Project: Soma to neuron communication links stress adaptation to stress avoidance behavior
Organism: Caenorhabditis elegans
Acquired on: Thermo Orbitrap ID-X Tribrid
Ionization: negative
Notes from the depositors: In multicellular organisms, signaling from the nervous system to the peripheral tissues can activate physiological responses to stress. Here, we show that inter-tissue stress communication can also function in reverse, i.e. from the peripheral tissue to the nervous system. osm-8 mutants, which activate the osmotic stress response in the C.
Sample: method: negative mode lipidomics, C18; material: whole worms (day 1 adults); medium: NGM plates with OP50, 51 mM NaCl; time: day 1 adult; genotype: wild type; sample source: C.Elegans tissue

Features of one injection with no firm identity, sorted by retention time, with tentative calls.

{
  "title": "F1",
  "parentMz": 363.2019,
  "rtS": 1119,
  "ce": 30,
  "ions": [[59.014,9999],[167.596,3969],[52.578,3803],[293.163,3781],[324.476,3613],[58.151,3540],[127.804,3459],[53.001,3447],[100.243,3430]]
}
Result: Best ion formula, uncertain: C17H31O8-. Much of the strong signal is not assigned to this ion. The spectrum may be mixed.

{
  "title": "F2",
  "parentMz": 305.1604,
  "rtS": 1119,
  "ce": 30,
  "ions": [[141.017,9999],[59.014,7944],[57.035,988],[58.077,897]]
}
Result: Best ion formula, uncertain: C14H25O7-. A better scan would help confirm this. Much of the strong signal is not assigned to this ion. The spectrum may be mixed.

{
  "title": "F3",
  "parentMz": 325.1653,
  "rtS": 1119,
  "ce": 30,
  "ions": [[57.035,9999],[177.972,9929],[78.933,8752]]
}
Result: Best ion formula, uncertain: C17H25O6-. Another ion of the same compound would help confirm this. The spectrum may be mixed.

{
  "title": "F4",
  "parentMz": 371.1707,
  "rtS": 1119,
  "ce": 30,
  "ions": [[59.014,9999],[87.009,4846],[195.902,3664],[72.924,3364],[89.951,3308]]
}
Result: Best ion formula, uncertain: C18H27O8-. The spectrum may be mixed.
Assigned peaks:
  87.009 = C3H3O3-
  59.014 = C2H3O2-

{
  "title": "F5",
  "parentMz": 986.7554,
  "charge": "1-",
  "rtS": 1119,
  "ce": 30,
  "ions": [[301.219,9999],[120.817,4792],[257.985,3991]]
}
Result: Composition C59H105NO8P-; not identified further. A better scan would help confirm this.

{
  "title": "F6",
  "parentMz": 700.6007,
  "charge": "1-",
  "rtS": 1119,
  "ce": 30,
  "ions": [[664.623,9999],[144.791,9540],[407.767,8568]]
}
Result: Composition C42H83ClNO4-; not identified further. Another ion of the same compound would help confirm this. Much of the strong signal is not assigned to this ion.

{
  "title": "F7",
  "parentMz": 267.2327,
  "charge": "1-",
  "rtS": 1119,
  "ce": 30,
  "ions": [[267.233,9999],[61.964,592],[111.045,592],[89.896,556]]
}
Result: Composition C17H31O2-; not identified further. A better scan would help confirm this.

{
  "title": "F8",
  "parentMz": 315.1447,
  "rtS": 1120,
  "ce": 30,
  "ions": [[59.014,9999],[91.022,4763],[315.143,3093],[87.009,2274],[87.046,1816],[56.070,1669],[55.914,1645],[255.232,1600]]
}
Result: Best ion formula, uncertain: C15H23O7-. A better scan would help confirm this.
Assigned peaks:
  315.143 = precursor
  87.046 = C4H7O2-
  87.009 = C3H3O3-
  59.014 = C2H3O2-

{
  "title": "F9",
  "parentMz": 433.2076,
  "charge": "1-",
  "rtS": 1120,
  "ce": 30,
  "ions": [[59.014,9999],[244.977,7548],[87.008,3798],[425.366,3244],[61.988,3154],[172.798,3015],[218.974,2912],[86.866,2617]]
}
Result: Best ion formula, uncertain: C20H33O10-. A better scan would help confirm this. Much of the strong signal is not assigned to this ion.

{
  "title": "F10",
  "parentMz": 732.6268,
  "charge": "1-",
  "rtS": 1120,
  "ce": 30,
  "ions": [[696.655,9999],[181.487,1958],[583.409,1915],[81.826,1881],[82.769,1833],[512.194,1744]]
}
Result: Composition C43H87ClNO5-; not identified further. A better scan would help confirm this.

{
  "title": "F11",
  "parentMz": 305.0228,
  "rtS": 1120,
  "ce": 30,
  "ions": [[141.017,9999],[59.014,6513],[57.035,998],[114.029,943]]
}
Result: Reads as salt cluster ion (C8H12O8Na3-). The spectrum may be mixed.

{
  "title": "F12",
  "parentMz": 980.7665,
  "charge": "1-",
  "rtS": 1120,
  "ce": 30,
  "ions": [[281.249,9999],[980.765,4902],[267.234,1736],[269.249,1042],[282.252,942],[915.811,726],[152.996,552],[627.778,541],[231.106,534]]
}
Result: Best ion formula, uncertain: C57H107NO9P-. Class: Glycerophospholipids.
Assigned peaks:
  980.765 = precursor
  281.249 = C18H33O2-
  269.249 = C17H33O2-
  152.996 = C3H6O5P-
Chance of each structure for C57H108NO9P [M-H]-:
  CCCCCCCCC=CCCCCCCCC(=O)OCC(COP(=O)(O)OCCNC(=O)CCCCCCCCCCCCCCC)OC(=O)CCCCCCCC=CCCCCCCCC (0.21)
  other (0.79)

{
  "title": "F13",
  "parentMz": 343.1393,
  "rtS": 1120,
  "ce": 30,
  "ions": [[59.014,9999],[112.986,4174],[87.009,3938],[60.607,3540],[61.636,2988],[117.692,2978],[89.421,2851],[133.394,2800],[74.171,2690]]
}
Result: Best ion formula, uncertain: C16H23O8-. Much of the strong signal is not assigned to this ion. The spectrum may be mixed.

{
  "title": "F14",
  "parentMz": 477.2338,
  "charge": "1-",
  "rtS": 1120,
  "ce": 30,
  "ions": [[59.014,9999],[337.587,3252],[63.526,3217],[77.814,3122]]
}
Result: Best ion formula, uncertain: C22H37O11-. A better scan would help confirm this.
Assigned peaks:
  59.014 = C2H3O2-

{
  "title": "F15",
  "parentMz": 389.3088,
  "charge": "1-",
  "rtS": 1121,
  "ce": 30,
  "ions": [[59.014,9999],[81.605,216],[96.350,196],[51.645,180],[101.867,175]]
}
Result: Best ion formula, uncertain: C22H45O3S-. A better scan would help confirm this.
Assigned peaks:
  59.014 = C2H3O2-

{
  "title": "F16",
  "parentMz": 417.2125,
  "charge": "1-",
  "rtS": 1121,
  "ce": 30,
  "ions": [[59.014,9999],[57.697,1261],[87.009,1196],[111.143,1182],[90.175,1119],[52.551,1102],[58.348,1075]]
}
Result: Best ion formula, uncertain: C20H33O9-. The spectrum may be mixed.
Assigned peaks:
  87.009 = C3H3O3-
  59.014 = C2H3O2-

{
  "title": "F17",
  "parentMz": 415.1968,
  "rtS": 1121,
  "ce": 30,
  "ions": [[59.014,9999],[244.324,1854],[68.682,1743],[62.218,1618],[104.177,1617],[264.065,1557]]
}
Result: Composition C20H31O9-; not identified further. A better scan would help confirm this. The spectrum may be mixed.
Assigned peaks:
  59.014 = C2H3O2-

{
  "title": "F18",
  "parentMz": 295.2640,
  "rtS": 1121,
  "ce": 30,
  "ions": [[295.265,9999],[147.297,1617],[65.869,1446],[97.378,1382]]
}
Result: Composition C19H35O2-; not identified further. Possibly formed in the source.

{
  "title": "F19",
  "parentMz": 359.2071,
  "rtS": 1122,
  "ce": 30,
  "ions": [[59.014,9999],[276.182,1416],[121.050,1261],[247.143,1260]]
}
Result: Best ion formula, uncertain: C18H31O7-. The spectrum may be mixed.
Assigned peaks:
  121.050 = C4H9O4-
  59.014 = C2H3O2-

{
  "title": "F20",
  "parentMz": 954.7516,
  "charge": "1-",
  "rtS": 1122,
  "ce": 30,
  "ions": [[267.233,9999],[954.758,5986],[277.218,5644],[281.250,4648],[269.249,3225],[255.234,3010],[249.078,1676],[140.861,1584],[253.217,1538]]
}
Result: Best ion formula, uncertain: C55H105NO9P-.
Assigned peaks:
  954.758 = precursor
  277.218 = C18H29O2-
  269.249 = C17H33O2-
  267.233 = C17H31O2-
  255.234 = C16H31O2-
  253.217 = C16H29O2-
Chance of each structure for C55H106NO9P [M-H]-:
  CCCCCCCCC=CCCCCCCCC(=O)NCCOP(=O)(O)OCC(COC(=O)CCCCCCCCCCCCCCCC)OC(=O)CCCCCCCCCCCCCC (0.16)
  CCCCCCCC=CCCCCCCCC(=O)OC(COC(=O)CCCCCCCCCCCCCCCC)COP(=O)(O)OCCNC(=O)CCCCCCCCCCCCCCC (in silico) (0.11)
  other (0.73)

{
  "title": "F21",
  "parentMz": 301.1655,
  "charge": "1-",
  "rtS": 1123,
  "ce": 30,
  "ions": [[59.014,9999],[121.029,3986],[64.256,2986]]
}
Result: Best ion formula, uncertain: C15H25O6-. The spectrum may be mixed.
Assigned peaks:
  121.029 = C7H5O2- loss of C8H20O4
  59.014 = C2H3O2-

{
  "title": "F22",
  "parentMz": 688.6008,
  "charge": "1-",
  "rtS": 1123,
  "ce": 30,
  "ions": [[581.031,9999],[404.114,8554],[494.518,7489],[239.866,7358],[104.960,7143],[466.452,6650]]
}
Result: Composition C41H83ClNO4-; not identified further. Another ion of the same compound would help confirm this. Much of the strong signal is not assigned to this ion.
